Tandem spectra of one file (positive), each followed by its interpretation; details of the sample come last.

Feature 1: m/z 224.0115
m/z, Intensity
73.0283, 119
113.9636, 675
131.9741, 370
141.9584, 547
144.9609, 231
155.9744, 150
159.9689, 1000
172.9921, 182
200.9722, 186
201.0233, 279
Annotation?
Probably not a sample metabolite as such: iron adduct ion, FeC7H10N3O2+. Retention time: 37 s.

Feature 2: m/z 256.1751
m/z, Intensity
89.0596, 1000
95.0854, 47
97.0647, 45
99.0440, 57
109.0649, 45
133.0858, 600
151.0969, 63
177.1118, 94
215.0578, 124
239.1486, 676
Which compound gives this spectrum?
[M+NH4]+ of C10H22O6; best candidate, uncertain: pentaethylene glycol, OCCOCCOCCOCCOCCO. Retention time: 37 s.
Peaks:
- m/z 89.0596 C4H9O2+
- m/z 95.0854 C7H11+
- m/z 97.0647 C6H9O+
- m/z 99.0440 C5H7O2+
- m/z 109.0649 C7H9O+
- m/z 133.0858 C6H13O3+
- m/z 151.0969 C6H15O4+
- m/z 177.1118 C8H17O4+ loss of C2H9NO2
- m/z 239.1486 C10H23O6+ loss of NH3
Possible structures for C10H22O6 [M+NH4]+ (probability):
- pentaethylene glycol, OCCOCCOCCOCCOCCO 0.63
- not listed 0.37

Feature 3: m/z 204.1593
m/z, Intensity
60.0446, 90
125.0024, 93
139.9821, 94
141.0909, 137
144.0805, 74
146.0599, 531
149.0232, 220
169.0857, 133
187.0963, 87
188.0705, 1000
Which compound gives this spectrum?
Ion formula probably C10H22NO3+. This ion alone may not settle the call. Some main peaks are unassigned, so the spectrum may be mixed. Retention time: 38 s.

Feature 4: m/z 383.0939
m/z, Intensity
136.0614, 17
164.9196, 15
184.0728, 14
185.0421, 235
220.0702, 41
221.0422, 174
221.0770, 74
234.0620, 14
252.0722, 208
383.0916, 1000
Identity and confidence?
Neutral losses: C6H10O5 to 221.0422. Small ions: 136.0614 C5H6N5+. Retention time: 38 s.

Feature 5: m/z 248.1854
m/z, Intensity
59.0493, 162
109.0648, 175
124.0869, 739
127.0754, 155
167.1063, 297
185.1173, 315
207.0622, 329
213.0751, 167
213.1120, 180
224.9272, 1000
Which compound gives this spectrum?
Ion formula probably C12H26NO4+. Retention time: 38 s.

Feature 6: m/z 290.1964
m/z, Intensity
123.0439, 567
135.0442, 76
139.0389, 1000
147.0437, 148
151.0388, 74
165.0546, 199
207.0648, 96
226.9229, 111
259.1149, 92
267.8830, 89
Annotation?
Unassigned. Retention time: 38 s.

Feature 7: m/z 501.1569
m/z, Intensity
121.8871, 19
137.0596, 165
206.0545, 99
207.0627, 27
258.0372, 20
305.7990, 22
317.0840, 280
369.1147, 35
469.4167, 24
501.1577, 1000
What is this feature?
[M+Na]+ of C20H30O13; a weak lead is COc1cc(OC)c(OC2OC(COC3OCC(O)(CO)C3O)C(O)C(O)C2O)c(OC)c1 or something close to it. Class: Organooxygen compounds. Retention time: 39 s.
Peaks:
- m/z 137.0596 C8H9O2+
- m/z 206.0545 C9H11NaO4+•
- m/z 207.0627 C9H12NaO4+
- m/z 317.0840 C11H18NaO9+
- m/z 369.1147 C15H22NaO9+
- m/z 501.1577 C20H30NaO13+ precursor

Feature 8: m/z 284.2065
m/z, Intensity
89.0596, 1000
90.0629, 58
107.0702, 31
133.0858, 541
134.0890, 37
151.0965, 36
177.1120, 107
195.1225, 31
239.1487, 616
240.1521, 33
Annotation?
[M+NH4]+ of C12H26O6; best candidate, uncertain: 3,6,9,12,15-Pentaoxaheptadecan-1-ol, CCOCCOCCOCCOCCOCCO. Class: Organooxygen compounds. Retention time: 40 s.
Peaks:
- m/z 89.0596 C4H9O2+
- m/z 133.0858 C6H13O3+
- m/z 239.1487 C10H23O6+ loss of C2H7N
Possible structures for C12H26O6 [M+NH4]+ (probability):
- 3,6,9,12,15-Pentaoxaheptadecan-1-ol, CCOCCOCCOCCOCCOCCO 0.55
- not listed 0.45

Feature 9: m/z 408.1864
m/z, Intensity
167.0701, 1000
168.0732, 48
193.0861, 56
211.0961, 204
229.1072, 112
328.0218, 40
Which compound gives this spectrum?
[M+NH4]+ of C17H26O10; a weak lead is COc1cc(CC(O)CO)cc(OC)c1OC1OC(CO)C(O)C(O)C1O or something close to it. Retention time: 40 s.
Peaks:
- m/z 167.0701 C9H11O3+
- m/z 193.0861 C11H13O3+
- m/z 211.0961 C11H15O4+
- m/z 229.1072 C11H17O5+
Possible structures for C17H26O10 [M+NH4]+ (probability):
- COc1cc(CC(O)CO)cc(OC)c1OC1OC(CO)C(O)C(O)C1O 0.53
- Todatriol glucoside, COc1cc(CC(O)COC2OC(CO)C(O)C(O)C2O)cc(O)c1OC 0.10
- COc1cc(CC(O)COC2OC(CO)C(O)C(O)C2O)cc(OC)c1O 0.06
- not listed 0.31

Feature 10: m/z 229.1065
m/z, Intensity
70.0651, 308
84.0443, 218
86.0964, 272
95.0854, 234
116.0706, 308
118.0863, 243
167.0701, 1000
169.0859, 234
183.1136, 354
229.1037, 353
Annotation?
Neutral losses: C2H4O2 to 169.0859. Small ions: 169.0859 C9H13O3+, 118.0863 C5H12NO2+, 95.0854 C7H11+, 86.0964 C5H12N+, 84.0443 C4H6NO+, 70.0651 C4H8N+. Possible markers: 86.0964 (leucine or isoleucine immonium), 84.0443 (glutamate or glutamine fragment), 70.0651 (proline immonium). Retention time: 41 s.

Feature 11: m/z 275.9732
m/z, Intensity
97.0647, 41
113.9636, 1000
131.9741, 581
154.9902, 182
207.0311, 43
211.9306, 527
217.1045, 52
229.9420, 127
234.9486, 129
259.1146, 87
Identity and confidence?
Reads as inorganic or metal-containing ion. Retention time: 41 s.

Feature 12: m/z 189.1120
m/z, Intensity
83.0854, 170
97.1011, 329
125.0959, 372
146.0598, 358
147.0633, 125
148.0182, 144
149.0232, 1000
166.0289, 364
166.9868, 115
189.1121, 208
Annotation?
Likely formula C9H16O4 ([M+H]+, ion C9H17O4+). Some main peaks are unassigned, so the spectrum may be mixed. Retention time: 42 s.

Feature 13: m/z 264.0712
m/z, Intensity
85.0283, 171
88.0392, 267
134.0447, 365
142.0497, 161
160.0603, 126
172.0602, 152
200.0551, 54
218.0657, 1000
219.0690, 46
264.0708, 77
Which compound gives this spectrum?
[M+H]+ of C9H13NO8; best candidate, uncertain: 2-[bis(carboxymethyl)amino]pentanedioic acid, O=C(O)CCC(C(=O)O)N(CC(=O)O)CC(=O)O. Class: Carboxylic acids and derivatives. Retention time: 42 s.
Peaks:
- m/z 85.0283 C4H5O2+
- m/z 88.0392 C3H6NO2+
- m/z 134.0447 C4H8NO4+
- m/z 142.0497 C6H8NO3+
- m/z 160.0603 C6H10NO4+
- m/z 172.0602 C7H10NO4+ loss of C2H4O4
- m/z 200.0551 C8H10NO5+ loss of CH2O2 + H2O
- m/z 218.0657 C8H12NO6+ loss of CH2O2
- m/z 264.0708 C9H14NO8+ precursor
Possible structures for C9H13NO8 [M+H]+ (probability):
- 2-[bis(carboxymethyl)amino]pentanedioic acid, O=C(O)CCC(C(=O)O)N(CC(=O)O)CC(=O)O 0.53
- 2-[bis(formyloxymethyl)amino]pentanedioic acid, O=COCN(COC=O)C(CCC(=O)O)C(=O)O 0.05
- not listed 0.42

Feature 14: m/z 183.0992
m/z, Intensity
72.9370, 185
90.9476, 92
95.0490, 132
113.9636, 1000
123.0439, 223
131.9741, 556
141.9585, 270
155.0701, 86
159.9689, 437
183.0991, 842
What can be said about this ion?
Ion formula probably C6H11N6O+. A better scan would help confirm this. Some main peaks are unassigned, so the spectrum may be mixed. Retention time: 42 s.

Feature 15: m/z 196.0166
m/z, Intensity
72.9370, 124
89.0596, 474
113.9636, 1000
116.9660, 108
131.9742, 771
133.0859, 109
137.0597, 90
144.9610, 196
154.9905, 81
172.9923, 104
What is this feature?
Reads as metal adduct ion. Retention time: 43 s.

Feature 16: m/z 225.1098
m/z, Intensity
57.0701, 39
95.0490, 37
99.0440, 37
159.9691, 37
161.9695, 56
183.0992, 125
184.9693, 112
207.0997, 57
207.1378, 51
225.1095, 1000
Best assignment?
Ion formula probably C10H18NaO4+. A better scan would help confirm this. Retention time: 45 s.
Peaks:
- m/z 57.0701 C4H9+
- m/z 95.0490 C6H7O+
- m/z 99.0440 C5H7O2+
- m/z 183.0992 C8H16NaO3+ loss of C2H2O
- m/z 207.0997 C10H16NaO3+ loss of H2O
- m/z 225.1095 C10H18NaO4+ precursor

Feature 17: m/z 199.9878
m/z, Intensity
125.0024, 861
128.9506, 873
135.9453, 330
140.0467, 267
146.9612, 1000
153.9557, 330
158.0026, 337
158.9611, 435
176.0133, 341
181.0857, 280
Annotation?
Probably not a sample metabolite as such: iron adduct ion, FeC5H8N2O3+. Retention time: 45 s.

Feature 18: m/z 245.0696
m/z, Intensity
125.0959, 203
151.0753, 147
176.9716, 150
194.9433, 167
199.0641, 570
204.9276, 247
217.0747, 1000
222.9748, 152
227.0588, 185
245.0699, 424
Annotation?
Reads as metal adduct ion. A better scan would help confirm this. Retention time: 46 s.

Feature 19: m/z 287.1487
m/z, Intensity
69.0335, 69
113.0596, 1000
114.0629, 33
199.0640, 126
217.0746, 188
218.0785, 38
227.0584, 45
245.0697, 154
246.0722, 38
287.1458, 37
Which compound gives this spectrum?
[M+H]+ of C14H22O6, probably C=C(C)C(=O)OCCOCCOCCOC(=O)C(=C)C. Retention time: 47 s.
Peaks:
- m/z 69.0335 C4H5O+ (*C(=O)C(=C)C)
- m/z 113.0596 C6H9O2+ (*CCOC(=O)C(=C)C)
- m/z 287.1458 C14H23O6+ precursor
Possible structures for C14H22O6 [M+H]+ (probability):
- C=C(C)C(=O)OCCOCCOCCOC(=O)C(=C)C 0.75
- not listed 0.25

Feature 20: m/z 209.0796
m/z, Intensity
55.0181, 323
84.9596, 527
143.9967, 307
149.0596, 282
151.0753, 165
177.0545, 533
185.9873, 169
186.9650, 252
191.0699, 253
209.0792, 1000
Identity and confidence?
[M+H]+ of C11H12O4; best candidate, uncertain: Sinapaldehyde, COc1cc(C=CC=O)cc(OC)c1O. Retention time: 48 s.
Peaks:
- m/z 55.0181 C3H3O+
- m/z 149.0596 C9H9O2+ loss of C2H4O2
- m/z 151.0753 C9H11O2+ loss of C2H2O2
- m/z 177.0545 C10H9O3+ loss of CH4O
- m/z 191.0699 C11H11O3+ loss of H2O
- m/z 209.0792 C11H13O4+ precursor
Possible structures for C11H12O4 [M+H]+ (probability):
- Sinapaldehyde, COc1cc(C=CC=O)cc(OC)c1O 0.56
- not listed 0.44

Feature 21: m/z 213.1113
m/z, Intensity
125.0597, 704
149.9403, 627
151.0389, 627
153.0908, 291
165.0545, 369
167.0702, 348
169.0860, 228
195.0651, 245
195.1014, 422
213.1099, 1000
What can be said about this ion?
Neutral losses: H2O to 195.1014, C2H6O to 167.0702, C2H4O2 to 153.0908. Small ions: 169.0860 C9H13O3+, 167.0702 C9H11O3+, 153.0908 C9H13O2+, 125.0597 C7H9O2+. Retention time: 48 s.

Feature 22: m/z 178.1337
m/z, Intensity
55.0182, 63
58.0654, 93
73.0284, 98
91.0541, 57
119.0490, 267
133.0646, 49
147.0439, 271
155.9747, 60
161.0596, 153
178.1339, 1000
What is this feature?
Ion formula probably C10H16N3+. This spectrum alone may not be enough to confirm it. Retention time: 49 s.

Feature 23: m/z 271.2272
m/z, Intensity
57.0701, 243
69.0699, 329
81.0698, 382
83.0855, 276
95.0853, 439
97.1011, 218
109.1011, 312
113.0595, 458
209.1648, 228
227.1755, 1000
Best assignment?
Likely formula C16H30O3 ([M+H]+, ion C16H31O3+). Retention time: 51 s.
Peaks:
- m/z 57.0701 C4H9+
- m/z 69.0699 C5H9+
- m/z 81.0698 C6H9+
- m/z 83.0855 C6H11+
- m/z 95.0853 C7H11+
- m/z 97.1011 C7H13+
- m/z 109.1011 C8H13+
- m/z 113.0595 C6H9O2+

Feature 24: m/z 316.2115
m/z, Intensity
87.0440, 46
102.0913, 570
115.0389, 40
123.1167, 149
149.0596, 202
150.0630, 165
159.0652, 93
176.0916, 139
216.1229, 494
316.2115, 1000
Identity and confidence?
[M+H]+ of C16H29NO5; a weak lead is COC(=O)CCC(=O)OCCN1C(C)(C)CC(O)CC1(C)C or something close to it. Retention time: 52 s.
Peaks:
- m/z 87.0440 C4H7O2+
- m/z 102.0913 C5H12NO+
- m/z 115.0389 C5H7O3+
- m/z 123.1167 C9H15+
- m/z 149.0596 C9H9O2+
- m/z 159.0652 C7H11O4+
- m/z 176.0916 C7H14NO4+
- m/z 216.1229 C10H18NO4+
- m/z 316.2115 C16H30NO5+ precursor
Possible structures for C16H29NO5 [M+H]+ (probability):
- COC(=O)CCC(=O)OCCN1C(C)(C)CC(O)CC1(C)C 0.41
- C=C(CC(=O)OC)OOCCN1C(C)(C)CC(O)CC1(C)C 0.07
- COC(=O)CCC(=O)OCCN1C(C)(C)CCC(O)C1(C)C 0.05
- not listed 0.47

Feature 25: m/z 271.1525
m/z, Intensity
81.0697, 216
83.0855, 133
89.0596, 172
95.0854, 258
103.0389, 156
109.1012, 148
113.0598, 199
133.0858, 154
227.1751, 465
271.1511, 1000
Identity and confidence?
Small ions: 133.0858 C6H13O3+, 113.0598 C6H9O2+, 109.1012 C8H13+, 103.0389 C4H7O3+, 95.0854 C7H11+, 89.0596 C4H9O2+, 83.0855 C6H11+, 81.0697 C6H9+. Possible markers: 133.0858 (polyethylene glycol unit), 89.0596 (polyethylene glycol unit). Retention time: 52 s.

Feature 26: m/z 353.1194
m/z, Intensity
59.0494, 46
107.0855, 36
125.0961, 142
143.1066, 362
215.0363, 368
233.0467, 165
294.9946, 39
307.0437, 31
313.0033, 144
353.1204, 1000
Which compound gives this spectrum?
Likely formula C15H22O8 ([M+Na]+, ion C15H22NaO8+). Retention time: 53 s.

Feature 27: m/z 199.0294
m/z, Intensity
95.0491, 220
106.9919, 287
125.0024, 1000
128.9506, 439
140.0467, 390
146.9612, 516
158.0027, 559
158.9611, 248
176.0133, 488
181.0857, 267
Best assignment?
Unknown. Retention time: 54 s.

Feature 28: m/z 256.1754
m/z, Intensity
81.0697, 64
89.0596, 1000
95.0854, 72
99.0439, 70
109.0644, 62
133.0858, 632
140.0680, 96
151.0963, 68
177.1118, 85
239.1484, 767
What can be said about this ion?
[M+NH4]+ of C10H22O6, probably pentaethylene glycol, OCCOCCOCCOCCOCCO. Retention time: 58 s.
Peaks:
- m/z 81.0697 C6H9+
- m/z 89.0596 C4H9O2+ (*CCOCCO)
- m/z 95.0854 C7H11+
- m/z 99.0439 C5H7O2+
- m/z 109.0644 C7H9O+
- m/z 133.0858 C6H13O3+ (*CCOCCOCCO)
- m/z 151.0963 C6H15O4+ (*OCCOCCOCCO)
- m/z 177.1118 C8H17O4+ (*CCOCCOCCOCCO)
- m/z 239.1484 C10H23O6+ loss of NH3
Possible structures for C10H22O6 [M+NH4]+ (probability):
- pentaethylene glycol, OCCOCCOCCOCCOCCO 0.79
- not listed 0.21

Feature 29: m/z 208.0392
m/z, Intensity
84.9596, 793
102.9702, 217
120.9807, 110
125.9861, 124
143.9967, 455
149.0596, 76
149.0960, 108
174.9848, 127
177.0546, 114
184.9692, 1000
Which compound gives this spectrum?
Unassigned. Retention time: 58 s.

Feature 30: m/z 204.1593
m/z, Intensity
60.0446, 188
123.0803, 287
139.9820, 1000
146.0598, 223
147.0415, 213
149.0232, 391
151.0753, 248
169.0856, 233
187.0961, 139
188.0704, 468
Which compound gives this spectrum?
Ion formula probably C10H22NO3+. A better scan would help confirm this. Some main peaks are unassigned, so the spectrum may be mixed. Retention time: 59 s.

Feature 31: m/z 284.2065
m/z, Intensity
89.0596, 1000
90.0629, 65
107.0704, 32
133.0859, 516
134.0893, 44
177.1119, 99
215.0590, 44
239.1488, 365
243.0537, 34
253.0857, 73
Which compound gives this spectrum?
[M+NH4]+ of C12H26O6; best candidate, uncertain: 3,6,9,12,15-Pentaoxaheptadecan-1-ol, CCOCCOCCOCCOCCOCCO. Class: Organooxygen compounds. Retention time: 61 s.
Peaks:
- m/z 89.0596 C4H9O2+
- m/z 133.0859 C6H13O3+
- m/z 239.1488 C10H23O6+ loss of C2H7N
Possible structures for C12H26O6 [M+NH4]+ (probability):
- 3,6,9,12,15-Pentaoxaheptadecan-1-ol, CCOCCOCCOCCOCCOCCO 0.54
- not listed 0.46

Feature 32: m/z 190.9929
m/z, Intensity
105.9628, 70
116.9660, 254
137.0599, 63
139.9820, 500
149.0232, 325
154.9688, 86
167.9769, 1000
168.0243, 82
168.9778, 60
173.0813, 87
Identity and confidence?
Reads as inorganic or metal-containing ion. Retention time: 63 s.

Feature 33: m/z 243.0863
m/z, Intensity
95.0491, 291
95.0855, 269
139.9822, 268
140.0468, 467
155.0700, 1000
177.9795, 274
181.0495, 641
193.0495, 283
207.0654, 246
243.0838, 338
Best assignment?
[M+H]+ of C11H14O6; best candidate, uncertain: 2,3-dihydroxy-1-(4-hydroxy-3,5-dimethoxyphenyl)propan-1-one, COc1cc(C(=O)C(O)CO)cc(OC)c1O. Retention time: 63 s.
Peaks:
- m/z 95.0491 C6H7O+
- m/z 95.0855 C7H11+
- m/z 140.0468 C7H8O3+•
- m/z 155.0700 C8H11O3+ loss of C3H4O3
- m/z 181.0495 C9H9O4+ loss of C2H6O2
- m/z 193.0495 C10H9O4+ loss of CH6O2
- m/z 207.0654 C11H11O4+ loss of 2 H2O
- m/z 243.0838 C11H15O6+ precursor
Possible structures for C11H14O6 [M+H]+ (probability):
- 2,3-dihydroxy-1-(4-hydroxy-3,5-dimethoxyphenyl)propan-1-one, COc1cc(C(=O)C(O)CO)cc(OC)c1O 0.60
- methyl 2-hydroxy-2-(4-hydroxy-3,5-dimethoxyphenyl)acetate, COC(=O)C(O)c1cc(OC)c(O)c(OC)c1 0.04
- not listed 0.36

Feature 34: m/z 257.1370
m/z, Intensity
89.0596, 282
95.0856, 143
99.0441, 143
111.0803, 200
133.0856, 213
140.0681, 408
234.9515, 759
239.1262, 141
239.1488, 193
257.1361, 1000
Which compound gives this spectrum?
Neutral losses: H2O to 239.1262, C6H10O4 to 111.0803. Small ions: 133.0856 C6H13O3+, 111.0803 C7H11O+, 99.0441 C5H7O2+, 95.0856 C7H11+, 89.0596 C4H9O2+. Possible markers: 133.0856 (polyethylene glycol unit), 89.0596 (polyethylene glycol unit). Retention time: 63 s.

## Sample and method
Source given for the study: built environment
MS platform: Q Exactive
Study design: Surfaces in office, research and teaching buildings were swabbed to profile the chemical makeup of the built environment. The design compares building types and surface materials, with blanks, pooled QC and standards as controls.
Setting: office building
Material: metal surface swab
Extract: 50% ethanol
Method: C18 positive ESI Q Exactive Plus
Surface location: garbage_can
Project: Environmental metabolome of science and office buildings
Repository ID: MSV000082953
